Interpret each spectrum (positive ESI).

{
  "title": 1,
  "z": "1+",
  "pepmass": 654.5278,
  "msms": {"60.0445": 8, "67.0542": 3, "69.0698": 3, "74.0235": 3, "81.0697": [6, "C6H9+"], "83.0854": 3, "95.0853": [7, "C7H11+"], "109.1010": 4, "121.1010": [5, "C9H13+"], "135.1166": [5, "C10H15+"], "233.2258": [6, "C17H29+"], "250.2524": [25, "C17H32N+"], "292.2628": [7, "C19H34NO+"], "296.2576": [20, "C18H34NO2+"], "338.2681": [100, "C20H36NO3+"], "339.2713": 12, "356.2782": 3, "398.2895": [4, "C22H40NO5+"], "488.4817": 3, "516.4773": 3, "534.4871": [15, "C34H64NO3+"], "576.4968": [8, "C36H66NO4+ (C2H6O3 lost)"]}
}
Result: Tentative composition C38H72NO7+. Confidence 0.82. Eluted at 9.4 min.

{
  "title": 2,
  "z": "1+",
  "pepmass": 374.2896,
  "msms": {"55.0544": [11, "C4H7+"], "57.0701": [25, "C4H9+"], "58.0734": 9, "71.0854": [33, "C5H11+"], "72.0888": 15, "83.0489": [7, "C5H7O+"], "101.0595": [51, "C5H9O2+"], "102.0628": 26, "103.0636": 12, "111.0438": [49, "C6H7O2+"], "112.0471": 26, "113.0489": 6, "129.0543": [84, "C6H9O3+"], "130.0577": 47, "131.0599": 11, "147.0648": [100, "C6H11O4+"], "148.0682": 67, "149.0697": 26, "250.2523": [12, "C17H32N+"], "268.2628": [10, "C17H34NO+"], "296.2574": [8, "C18H34NO2+ (C2H6O3 lost)"], "314.2679": [24, "C18H36NO3+ (C2H4O2 lost)"]}
}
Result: Ion C20H40NO5+, likely [M+H]+ of C20H39NO5; structure open. Class: Carboxylic acids and derivatives. This scan alone may not settle the call. Confidence 0.88. Eluted at 9.3 min.
Possible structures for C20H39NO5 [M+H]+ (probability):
- 10% CCCCCCCCCCCCCC(CC(O)C(N)C(=O)O)OC(C)=O (in silico)
- 90% not listed

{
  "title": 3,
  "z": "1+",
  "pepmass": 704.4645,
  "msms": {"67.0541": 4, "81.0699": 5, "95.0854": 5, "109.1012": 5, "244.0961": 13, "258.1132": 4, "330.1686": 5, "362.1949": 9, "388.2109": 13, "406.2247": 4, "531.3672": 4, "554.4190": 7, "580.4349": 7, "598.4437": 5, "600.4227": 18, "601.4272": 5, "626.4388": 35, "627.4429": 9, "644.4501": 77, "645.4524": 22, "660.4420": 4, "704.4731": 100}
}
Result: Small ions: 109.1012 C8H13+, 95.0854 C7H11+, 81.0699 C6H9+. Eluted at 9.2 min.

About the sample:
Sample origin: Alternaria
Mass spectrometer: Q Exactive
Preparation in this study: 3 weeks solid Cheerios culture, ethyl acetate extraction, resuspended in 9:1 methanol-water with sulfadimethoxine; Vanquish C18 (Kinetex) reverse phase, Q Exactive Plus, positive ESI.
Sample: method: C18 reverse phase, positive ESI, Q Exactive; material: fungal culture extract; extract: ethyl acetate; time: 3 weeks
Project: Chemical and Genetic Fungal Diversity
